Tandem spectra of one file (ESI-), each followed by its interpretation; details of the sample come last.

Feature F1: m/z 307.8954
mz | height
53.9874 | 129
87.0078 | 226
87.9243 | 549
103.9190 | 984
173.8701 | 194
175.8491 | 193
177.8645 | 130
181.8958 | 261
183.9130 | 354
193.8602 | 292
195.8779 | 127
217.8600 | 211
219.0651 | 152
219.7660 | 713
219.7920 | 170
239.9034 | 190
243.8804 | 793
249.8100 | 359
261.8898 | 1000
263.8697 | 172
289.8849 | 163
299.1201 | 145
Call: Likely inorganic or metal-containing ion. (p = 0.80) The spectrum may be mixed. Eluted at 3.1 min. CE 40.

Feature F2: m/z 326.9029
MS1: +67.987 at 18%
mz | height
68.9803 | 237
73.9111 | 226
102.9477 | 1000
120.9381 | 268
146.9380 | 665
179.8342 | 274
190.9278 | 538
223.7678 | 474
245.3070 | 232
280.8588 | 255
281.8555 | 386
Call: Likely inorganic or metal-containing ion. (p = 0.65). Eluted at 3.2 min. CE 40.

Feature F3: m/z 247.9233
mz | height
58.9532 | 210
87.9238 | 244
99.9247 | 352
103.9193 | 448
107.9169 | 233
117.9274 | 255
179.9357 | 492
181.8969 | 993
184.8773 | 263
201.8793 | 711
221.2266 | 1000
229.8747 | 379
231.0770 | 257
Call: Likely inorganic or metal-containing ion. (p = 0.80) The spectrum may be mixed. Eluted at 3.1 min. CE 40.

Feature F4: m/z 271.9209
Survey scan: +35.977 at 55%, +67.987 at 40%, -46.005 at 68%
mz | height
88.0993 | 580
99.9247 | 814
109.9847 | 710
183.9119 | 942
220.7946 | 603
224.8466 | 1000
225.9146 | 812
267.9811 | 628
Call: Likely inorganic or metal-containing ion. (p = 0.65). Eluted at 3.1 min. CE 40.

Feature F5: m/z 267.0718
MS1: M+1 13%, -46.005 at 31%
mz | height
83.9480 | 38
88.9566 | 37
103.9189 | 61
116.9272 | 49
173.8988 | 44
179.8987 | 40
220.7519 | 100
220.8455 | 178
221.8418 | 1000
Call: Likely inorganic or metal-containing ion. (p = 0.80). Eluted at 3.1 min. CE 40.

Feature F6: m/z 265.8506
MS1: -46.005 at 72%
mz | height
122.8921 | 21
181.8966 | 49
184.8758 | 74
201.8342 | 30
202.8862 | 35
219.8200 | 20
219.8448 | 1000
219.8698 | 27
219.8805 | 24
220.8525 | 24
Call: Likely inorganic or metal-containing ion. (p = 0.80). Eluted at 3.1 min. CE 40.

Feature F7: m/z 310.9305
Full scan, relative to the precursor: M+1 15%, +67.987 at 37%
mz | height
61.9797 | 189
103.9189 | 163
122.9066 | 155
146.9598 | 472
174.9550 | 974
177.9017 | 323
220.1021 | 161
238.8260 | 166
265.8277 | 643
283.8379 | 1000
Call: Likely inorganic or metal-containing ion. (p = 0.80). Eluted at 3.1 min. CE 40.

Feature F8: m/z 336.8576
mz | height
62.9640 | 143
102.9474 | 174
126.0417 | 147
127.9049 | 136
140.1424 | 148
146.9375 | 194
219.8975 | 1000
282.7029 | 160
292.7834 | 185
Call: Likely inorganic or metal-containing ion. (p = 0.65) The spectrum may be mixed. Eluted at 3.1 min. CE 40.

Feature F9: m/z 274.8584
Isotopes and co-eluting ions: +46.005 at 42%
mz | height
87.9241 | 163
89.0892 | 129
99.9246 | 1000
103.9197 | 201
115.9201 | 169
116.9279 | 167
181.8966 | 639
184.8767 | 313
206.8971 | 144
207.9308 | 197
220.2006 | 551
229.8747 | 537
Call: Likely inorganic or metal-containing ion. (p = 0.80). Eluted at 3.1 min. CE 40.

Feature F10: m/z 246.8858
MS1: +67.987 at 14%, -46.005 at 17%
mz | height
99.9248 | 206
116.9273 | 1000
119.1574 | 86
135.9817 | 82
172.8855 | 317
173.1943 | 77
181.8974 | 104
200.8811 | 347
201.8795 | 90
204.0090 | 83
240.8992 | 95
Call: Likely inorganic or metal-containing ion. (p = 0.80). Eluted at 3.2 min. CE 40.

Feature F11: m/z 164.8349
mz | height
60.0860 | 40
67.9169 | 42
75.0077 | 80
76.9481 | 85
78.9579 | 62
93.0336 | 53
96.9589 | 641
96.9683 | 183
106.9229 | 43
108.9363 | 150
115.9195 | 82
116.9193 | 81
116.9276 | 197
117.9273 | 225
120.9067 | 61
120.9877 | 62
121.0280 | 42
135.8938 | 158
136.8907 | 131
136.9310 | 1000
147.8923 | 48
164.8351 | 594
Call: Likely inorganic or metal-containing ion. (p = 0.80) The spectrum may be mixed. Eluted at 3.1 min. CE 40.

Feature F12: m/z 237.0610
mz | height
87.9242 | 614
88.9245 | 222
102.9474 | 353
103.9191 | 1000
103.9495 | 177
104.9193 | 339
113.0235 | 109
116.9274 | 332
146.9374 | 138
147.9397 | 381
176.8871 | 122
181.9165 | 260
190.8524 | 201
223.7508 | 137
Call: Likely inorganic or metal-containing ion. (p = 0.80) The spectrum may be mixed. Eluted at 3.1 min. CE 40.

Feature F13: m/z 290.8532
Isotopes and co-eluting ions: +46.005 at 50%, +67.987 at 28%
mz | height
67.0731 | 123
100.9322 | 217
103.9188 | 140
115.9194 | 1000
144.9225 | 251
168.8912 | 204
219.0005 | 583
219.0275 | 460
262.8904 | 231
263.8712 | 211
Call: Likely inorganic or metal-containing ion. (p = 0.80). Eluted at 3.2 min. CE 40.

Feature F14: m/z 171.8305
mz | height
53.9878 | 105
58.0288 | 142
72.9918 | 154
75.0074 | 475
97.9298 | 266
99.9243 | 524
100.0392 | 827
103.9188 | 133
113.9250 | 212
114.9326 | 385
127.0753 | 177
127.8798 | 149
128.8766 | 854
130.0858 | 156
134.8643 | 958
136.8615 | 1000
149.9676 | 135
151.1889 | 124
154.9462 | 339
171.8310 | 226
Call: Likely inorganic or metal-containing ion. (p = 0.80) The spectrum may be mixed. Eluted at 3.1 min. CE 40.

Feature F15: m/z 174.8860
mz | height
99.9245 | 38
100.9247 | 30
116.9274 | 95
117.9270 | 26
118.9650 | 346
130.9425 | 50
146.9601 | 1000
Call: Likely inorganic or metal-containing ion. (p = 0.80) The spectrum may be mixed. Eluted at 3.2 min. CE 40.

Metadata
Organism or sample type: Edwardsiella tarda
Mass spectrometer: Agilent 6470A
Preparation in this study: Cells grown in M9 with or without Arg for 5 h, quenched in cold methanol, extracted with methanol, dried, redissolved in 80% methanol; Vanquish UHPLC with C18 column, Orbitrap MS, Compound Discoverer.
Run details: strain: ATCC 15947; treatment: exogenous L-arginine; time: 5 h; material: Bacterial cells; medium: M9 minimal medium
Dataset: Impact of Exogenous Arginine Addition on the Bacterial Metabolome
